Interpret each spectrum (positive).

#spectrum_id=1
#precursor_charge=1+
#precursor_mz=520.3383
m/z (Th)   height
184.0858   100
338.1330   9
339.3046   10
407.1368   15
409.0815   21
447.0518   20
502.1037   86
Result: Tentatively the lipid LPC 18:2 (C26H51NO7P, [M]+). Some main peaks are unassigned, so the spectrum may be mixed. RT = 902 s

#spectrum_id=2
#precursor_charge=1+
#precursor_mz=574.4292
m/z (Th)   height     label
106.0497   20
121.0645   35         C8H9O+
133.0855   100
147.0802   11         C10H11O+
165.0906   44         C10H13O2+
177.1116   24
209.1165   20         C12H17O3+
247.2049   35         C17H27O+
273.2219   5          C19H29O+
291.2309   69         C19H31O2+
335.2572   9
389.3042   50
403.2307   22         C20H35O8+
529.3718   10         C29H53O8+
574.4305   21         C31H60NO8+ precursor
Result: Tentative composition C31H60NO8+. Estimated probability 0.56. RT = 956 s

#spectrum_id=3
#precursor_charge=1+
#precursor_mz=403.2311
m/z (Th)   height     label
121.0747   4
131.1320   4
133.0909   10
165.0818   10
175.1712   4
177.0825   7
209.0727   16
221.1641   5
269.2480   5          C17H33O2+
315.0441   4
329.1940   100        C17H29O6+
329.8512   4
357.2134   4
358.0331   4
359.1601   8
361.2694   9
371.4304   6
384.3436   5
385.3411   18
386.1771   7
Result: Tentative composition C20H35O8+. Estimated probability 0.66. RT = 958 s

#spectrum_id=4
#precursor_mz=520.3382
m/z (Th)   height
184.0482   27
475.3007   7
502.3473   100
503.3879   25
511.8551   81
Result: Composition C26H51NO7P+; not identified further. This scan alone may not settle the call. Some main peaks are unassigned, so the spectrum may be mixed. RT = 965 s

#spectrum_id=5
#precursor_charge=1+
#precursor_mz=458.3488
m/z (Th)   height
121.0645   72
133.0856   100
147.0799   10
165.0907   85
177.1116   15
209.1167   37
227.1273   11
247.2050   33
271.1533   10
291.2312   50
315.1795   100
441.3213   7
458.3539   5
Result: Fragments with one fitting formula: 133.0856 C6H13O3+, 121.0645 C8H9O+. RT = 988 s

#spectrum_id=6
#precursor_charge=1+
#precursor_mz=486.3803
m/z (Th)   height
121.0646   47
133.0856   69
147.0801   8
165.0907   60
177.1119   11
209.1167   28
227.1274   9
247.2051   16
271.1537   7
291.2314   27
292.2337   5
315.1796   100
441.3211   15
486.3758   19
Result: Fragments with one fitting formula: 133.0856 C6H13O3+, 121.0646 C8H9O+. RT = 990 s

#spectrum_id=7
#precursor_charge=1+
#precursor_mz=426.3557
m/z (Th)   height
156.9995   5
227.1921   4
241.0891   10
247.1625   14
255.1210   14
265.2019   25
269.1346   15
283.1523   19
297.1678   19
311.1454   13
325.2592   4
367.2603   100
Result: Tentative composition C25H48NO4+. This scan alone may not settle the call. RT = 1083 s

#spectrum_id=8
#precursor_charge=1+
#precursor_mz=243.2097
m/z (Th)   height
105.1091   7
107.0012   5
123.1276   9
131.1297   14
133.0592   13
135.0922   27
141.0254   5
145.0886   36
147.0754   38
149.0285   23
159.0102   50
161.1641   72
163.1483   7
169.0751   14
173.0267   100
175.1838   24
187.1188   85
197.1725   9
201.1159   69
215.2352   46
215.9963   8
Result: Composition C18H27+; not identified further. This scan alone may not settle the call. Some main peaks are unassigned, so the spectrum may be mixed. RT = 1125 s

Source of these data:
Source: Mus musculus
MS platform: LTQ Orbitrap Velos
Study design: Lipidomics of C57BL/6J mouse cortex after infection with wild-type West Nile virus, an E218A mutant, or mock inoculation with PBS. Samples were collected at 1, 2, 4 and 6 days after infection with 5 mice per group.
Preparation in this study: MPLEx chloroform/methanol extraction of homogenized cortex, lipid phase analysed by reversed-phase LC-MS/MS (C18 HSS T3 150 mm column), positive mode, LTQ Orbitrap Velos.
Sample: method: LC-MS/MS lipidomics, positive mode, C18 150 mm; time: 4 days; strain: C57BL/6J; extract: MPLEx chloroform/methanol, lipid phase; material: brain cortex; treatment: West Nile virus E218A mutant
Title: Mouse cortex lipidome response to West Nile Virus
Tags: omics, lipidomics, WNV
